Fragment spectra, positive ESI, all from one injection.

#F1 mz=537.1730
81.0701 5 C6H9+
91.0542 5 C7H7+
107.0492 11 C7H7O+
121.0284 57 C7H5O2+
121.0648 60 C8H9O+
131.0496 10 C9H7O+
137.0598 72
138.0632 14
145.0283 27 C9H5O2+
149.0603 7 C9H9O2+
151.0759 11 C9H11O2+
161.0601 10 C10H9O2+
163.0759 6 C10H11O2+
165.0548 7 C9H9O3+
167.0704 64 C9H11O3+
175.0754 10 C11H11O2+
177.0547 100 C10H9O3+
178.0582 13
181.0497 16 C9H9O4+
189.0912 8 C12H13O2+
191.0702 6 C11H11O3+
203.0696 6 C12H11O3+
217.0861 16 C13H13O3+
219.0646 6 C12H11O4+
245.0808 50 C14H13O4+
246.0848 6
279.1008 6 C18H15O3+
309.1116 5 C19H17O4+
310.1147 6
337.1066 5 C20H17O5+
338.1106 5
339.1225 9 C20H19O5+ loss of C9H10O5
367.1173 11 C21H19O6+ loss of C8H10O4
368.1220 6
381.1338 6 C22H21O6+ loss of C7H8O4
399.1442 18 C22H23O7+ loss of C7H6O3
Result: Ion C29H29O10+, likely [M+H]+ of C29H28O10; structure open. This scan alone may not settle the call. RT = 3.7 min

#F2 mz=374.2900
67.0546 23 C5H7+
79.0544 23 C6H7+
81.0700 37 C6H9+
83.0856 24 C6H11+
93.0700 28 C7H9+
95.0491 29 C6H7O+
95.0855 40 C7H11+
97.1012 19 C7H13+
99.0806 18 C6H11O+
105.0699 28 C8H9+
107.0491 20 C7H7O+
107.0854 41 C8H11+
109.0646 19 C7H9O+
109.1012 27 C8H13+
111.0804 20 C7H11O+
113.0597 30 C6H9O2+
119.0857 21 C9H11+
121.0284 100 C7H5O2+
121.0648 19 C8H9O+
121.1011 23 C9H13+
123.0804 23 C8H11O+
125.0960 34 C8H13O+
133.1010 27 C10H13+
137.0598 35
147.1168 31 C11H15+
149.0958 19 C10H13O+
151.0754 27 C9H11O2+
163.1116 18 C11H15O+
167.0703 39 C9H11O3+
175.0753 26 C11H11O2+ loss of C9H29NO3
189.1120 32 C9H17O4+ loss of C11H23NO
227.1273 20
275.2001 79 C18H27O2+ loss of C2H13NO3
276.2035 18
293.2102 66 C18H29O3+ loss of C2H11NO2
311.2224 23 C18H31O4+ loss of C2H9NO
Result: Ion C20H40NO5+, likely [M+NH4]+ of C20H36O5; structure open. RT = 3.7 min

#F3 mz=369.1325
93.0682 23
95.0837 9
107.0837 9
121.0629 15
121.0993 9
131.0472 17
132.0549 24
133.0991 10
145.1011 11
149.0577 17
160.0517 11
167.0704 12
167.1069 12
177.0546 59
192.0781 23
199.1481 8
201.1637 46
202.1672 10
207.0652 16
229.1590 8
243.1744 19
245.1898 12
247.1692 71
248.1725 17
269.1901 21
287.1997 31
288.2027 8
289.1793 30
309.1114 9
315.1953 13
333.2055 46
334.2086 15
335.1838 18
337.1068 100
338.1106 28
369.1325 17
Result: The ion is C21H21O6+. This scan alone may not settle the call. Much of the strong signal is not assigned to this ion. RT = 3.7 min

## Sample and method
Species: Mus musculus
Mass spectrometer: Q Exactive
Preparation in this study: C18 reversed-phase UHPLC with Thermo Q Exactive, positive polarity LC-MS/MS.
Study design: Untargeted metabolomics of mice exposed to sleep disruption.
Treatment: sleep disruption (group not specified)
Method: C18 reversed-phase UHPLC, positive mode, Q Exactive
Strain: C57BL/6N
Dataset: ONR MouseStudy
